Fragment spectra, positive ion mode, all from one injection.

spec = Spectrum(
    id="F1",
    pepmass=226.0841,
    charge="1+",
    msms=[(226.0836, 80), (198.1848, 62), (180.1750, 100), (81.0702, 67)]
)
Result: Composition C9H17KNO3+; not identified further. This ion alone may not settle the call. tR 0.7 min. Energy setting: 30.

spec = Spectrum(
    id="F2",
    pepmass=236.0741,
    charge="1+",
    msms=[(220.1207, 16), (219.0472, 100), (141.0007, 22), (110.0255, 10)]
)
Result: Precursor loses NH3 to 219.0472. [M+NH4]+ of C12H10O2S; a weak lead is Diphenylsulfone, O=S(=O)(c1ccccc1)c1ccccc1 or something close to it. (p = 0.64). tR 0.7 min. Energy setting: 30.
Ranked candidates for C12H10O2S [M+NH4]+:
- 37% Diphenylsulfone, O=S(=O)(c1ccccc1)c1ccccc1
- 63% something else

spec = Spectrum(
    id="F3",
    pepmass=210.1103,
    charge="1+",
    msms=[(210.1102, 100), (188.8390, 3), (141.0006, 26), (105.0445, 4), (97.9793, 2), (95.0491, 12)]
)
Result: Composition C9H17NNaO3+; not identified further. This ion alone may not settle the call. tR 0.7 min. Energy setting: 30.

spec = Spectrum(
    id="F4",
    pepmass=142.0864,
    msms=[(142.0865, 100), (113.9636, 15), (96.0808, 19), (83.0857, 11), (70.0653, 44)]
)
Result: Precursor loses CH2O2 to 96.0808. Likely formula C7H11NO2 ([M+H]+, ion C7H12NO2+). (p = 0.78) The spectrum may be mixed. tR 0.7 min. Energy setting: 30.

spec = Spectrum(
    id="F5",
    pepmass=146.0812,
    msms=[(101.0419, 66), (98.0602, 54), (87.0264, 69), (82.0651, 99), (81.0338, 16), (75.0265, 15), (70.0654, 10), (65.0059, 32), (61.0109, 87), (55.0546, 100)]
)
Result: Precursor loses CH2O2 + H2O to 82.0651. [M+H]+ of C6H11NO3; a weak lead is N-Isobutyrylglycine, CC(C)C(=O)NCC(=O)O or something close to it. (p = 0.66) The spectrum may be mixed. tR 0.7 min. Energy setting: 30.
Ranked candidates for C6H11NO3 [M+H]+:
- 21% N-Isobutyrylglycine, CC(C)C(=O)NCC(=O)O
- 4% O=C(O)C1CCC(O)CN1
- 75% something else

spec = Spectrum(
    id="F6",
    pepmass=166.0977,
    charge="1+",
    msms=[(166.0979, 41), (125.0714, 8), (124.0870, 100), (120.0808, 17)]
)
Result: Precursor loses C2H2O to 124.0870. Likely formula C8H11N3O ([M+H]+, ion C8H12N3O+). (p = 0.86). tR 0.7 min. Energy setting: 30.

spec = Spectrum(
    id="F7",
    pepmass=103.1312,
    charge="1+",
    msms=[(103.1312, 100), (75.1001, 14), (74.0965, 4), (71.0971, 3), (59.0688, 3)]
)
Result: Precursor loses C2H4 to 75.1001. Composition C6H16N+; not identified further. What was isolated is the M+1 isotope of that ion. tR 0.7 min. Energy setting: 30.

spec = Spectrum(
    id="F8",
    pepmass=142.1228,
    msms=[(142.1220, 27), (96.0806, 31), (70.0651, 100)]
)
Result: Precursor loses C2H6O to 96.0806. Likely formula C8H15NO ([M+H]+, ion C8H16NO+). (p = 0.75) The spectrum may be mixed. tR 0.7 min. Energy setting: 30.

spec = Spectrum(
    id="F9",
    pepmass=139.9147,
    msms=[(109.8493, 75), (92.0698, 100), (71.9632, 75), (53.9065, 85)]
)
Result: Reads as inorganic or metal-containing ion. (p = 0.65). tR 0.7 min. Energy setting: 30.

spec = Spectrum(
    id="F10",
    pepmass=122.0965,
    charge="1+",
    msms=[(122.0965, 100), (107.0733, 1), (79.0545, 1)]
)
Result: Likely formula C8H11N ([M+H]+, ion C8H12N+). This scan alone may not settle the call. (p = 0.80). tR 0.7 min. Energy setting: 30.
Ranked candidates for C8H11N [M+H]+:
- 31% 5-Ethyl-2-methylpyridine, CCc1ccc(C)nc1
- 4% 2,4,6-Trimethylpyridine, Cc1cc(C)nc(C)c1
- 3% 2,4-Dimethylaniline, Cc1ccc(N)c(C)c1
- 62% something else

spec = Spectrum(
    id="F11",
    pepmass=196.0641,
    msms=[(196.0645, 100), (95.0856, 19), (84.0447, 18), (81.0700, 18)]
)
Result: Best ion formula, uncertain: C6H14NO4S+. This scan alone may not settle the call. (p = 0.87) The spectrum may be mixed. tR 0.7 min. Energy setting: 30.

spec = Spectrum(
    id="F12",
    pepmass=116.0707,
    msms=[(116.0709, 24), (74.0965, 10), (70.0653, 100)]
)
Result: Precursor loses CH2O2 to 70.0653. Likely formula C5H9NO2 ([M+H]+, ion C5H10NO2+). Class: Carboxylic acids and derivatives. (p = 0.78). tR 0.7 min. Energy setting: 30.
Ranked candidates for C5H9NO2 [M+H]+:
- 36% Proline, O=C(O)C1CCCN1
- 64% something else

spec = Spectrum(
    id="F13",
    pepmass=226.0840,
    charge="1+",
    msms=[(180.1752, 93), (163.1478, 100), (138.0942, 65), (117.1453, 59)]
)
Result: Composition C9H17KNO3+; not identified further. This ion alone may not settle the call. tR 0.7 min. Energy setting: 30.

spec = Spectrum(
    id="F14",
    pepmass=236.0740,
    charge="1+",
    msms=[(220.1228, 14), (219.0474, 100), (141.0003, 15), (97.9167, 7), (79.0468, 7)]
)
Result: Precursor loses NH3 to 219.0474. Best ion formula, uncertain: C12H14NO2S+. (p = 0.85). tR 0.7 min. Energy setting: 30.

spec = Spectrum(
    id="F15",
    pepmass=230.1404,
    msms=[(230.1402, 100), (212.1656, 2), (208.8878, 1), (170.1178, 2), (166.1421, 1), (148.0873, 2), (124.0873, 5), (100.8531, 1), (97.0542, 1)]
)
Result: Best ion formula, uncertain: C12H16N5+. This scan alone may not settle the call. tR 0.7 min. Energy setting: 30.

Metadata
Species: Arabidopsis thaliana
Acquired on: Thermo Q Exactive HF hybrid Orbitrap
Material: plant tissue
Method: HILIC amide, positive mode
Dataset: Arabidopsis Nit1 knockout metabolomics
